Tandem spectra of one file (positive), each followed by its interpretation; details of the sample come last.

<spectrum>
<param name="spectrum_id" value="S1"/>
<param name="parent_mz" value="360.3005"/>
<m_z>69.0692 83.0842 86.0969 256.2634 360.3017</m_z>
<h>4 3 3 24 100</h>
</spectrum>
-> C21H43ClNO+; most likely C21H42ClNO as [M+H]+. No structure assigned. Likely class: Fatty Acyls. A better scan would help confirm this. tR 16.8 min.
Assigned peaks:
69.0692 C5H9+
86.0969 C5H12N+
256.2634 C16H34NO+
360.3017 precursor
Ranked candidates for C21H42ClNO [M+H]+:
CCCCCCCCCCCCCCCC(=O)NCCCCCCl (in silico): 18%
none of these: 82%

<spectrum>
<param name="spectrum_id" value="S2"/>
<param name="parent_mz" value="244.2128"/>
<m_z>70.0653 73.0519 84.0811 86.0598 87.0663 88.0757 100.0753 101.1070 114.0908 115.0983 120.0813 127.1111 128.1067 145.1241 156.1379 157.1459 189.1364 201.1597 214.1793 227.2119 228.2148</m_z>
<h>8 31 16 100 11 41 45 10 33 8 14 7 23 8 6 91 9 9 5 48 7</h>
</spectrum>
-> Fragments with one fitting formula: 101.1070 C5H13N2+. tR 16.9 min.

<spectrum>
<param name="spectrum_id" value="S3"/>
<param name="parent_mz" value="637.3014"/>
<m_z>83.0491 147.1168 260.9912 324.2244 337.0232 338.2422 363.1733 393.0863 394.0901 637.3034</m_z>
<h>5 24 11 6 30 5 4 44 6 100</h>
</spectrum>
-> Fragments with one fitting formula: 147.1168 C11H15+, 83.0491 C5H7O+. tR 16.8 min.

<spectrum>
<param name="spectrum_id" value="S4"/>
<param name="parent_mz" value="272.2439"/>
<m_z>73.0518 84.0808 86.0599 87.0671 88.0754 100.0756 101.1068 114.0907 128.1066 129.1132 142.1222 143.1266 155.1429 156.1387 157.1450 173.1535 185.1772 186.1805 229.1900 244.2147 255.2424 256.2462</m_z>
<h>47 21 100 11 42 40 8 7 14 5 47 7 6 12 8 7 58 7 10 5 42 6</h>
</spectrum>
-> Fragments with one fitting formula: 101.1068 C5H13N2+. tR 16.9 min.

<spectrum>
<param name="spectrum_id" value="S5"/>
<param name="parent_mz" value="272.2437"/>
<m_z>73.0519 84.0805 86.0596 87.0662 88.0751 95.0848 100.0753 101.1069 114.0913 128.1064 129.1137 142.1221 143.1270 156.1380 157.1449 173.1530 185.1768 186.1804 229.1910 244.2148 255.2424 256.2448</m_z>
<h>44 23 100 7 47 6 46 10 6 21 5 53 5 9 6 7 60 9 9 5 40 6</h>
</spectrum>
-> Fragments with one fitting formula: 101.1069 C5H13N2+. tR 16.7 min.

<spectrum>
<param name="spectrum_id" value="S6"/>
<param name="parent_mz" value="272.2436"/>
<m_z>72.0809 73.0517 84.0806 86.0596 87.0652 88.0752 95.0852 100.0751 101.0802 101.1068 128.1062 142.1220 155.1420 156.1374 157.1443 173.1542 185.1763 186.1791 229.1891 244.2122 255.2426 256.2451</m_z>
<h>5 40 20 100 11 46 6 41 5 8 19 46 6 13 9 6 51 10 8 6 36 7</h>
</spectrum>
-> Fragments with one fitting formula: 157.1443 C7H17N4+, 101.1068 C5H13N2+, 72.0809 C4H10N+. tR 16.6 min.

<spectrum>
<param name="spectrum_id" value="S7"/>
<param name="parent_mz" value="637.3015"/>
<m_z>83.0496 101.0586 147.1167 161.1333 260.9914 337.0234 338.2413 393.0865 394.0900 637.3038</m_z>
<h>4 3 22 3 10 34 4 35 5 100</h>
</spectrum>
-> Fragments with one fitting formula: 147.1167 C11H15+, 83.0496 C5H7O+. tR 16.9 min.

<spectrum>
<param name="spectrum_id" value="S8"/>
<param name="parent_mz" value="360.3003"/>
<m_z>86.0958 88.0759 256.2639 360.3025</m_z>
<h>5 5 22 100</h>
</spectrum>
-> C21H43ClNO+; most likely C21H42ClNO as [M+H]+. No structure assigned. Likely class: Fatty Acyls. A better scan would help confirm this. tR 16.8 min.
Assigned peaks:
86.0958 C5H12N+
88.0759 C4H10NO+
256.2639 C16H34NO+
360.3025 precursor
Ranked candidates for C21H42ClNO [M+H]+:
CCCCCCCCCCCCCCCC(=O)NCCCCCCl (in silico): 20%
none of these: 80%

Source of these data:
Organism or sample type: Burkholderia
Acquired on: impact
Time: 48 h
Medium: LB
Genotype: wild type
Strain: Burkholderia cenocepacia K56-2
Extract: ethyl acetate
Study: Burkholderia trimethoprim LB
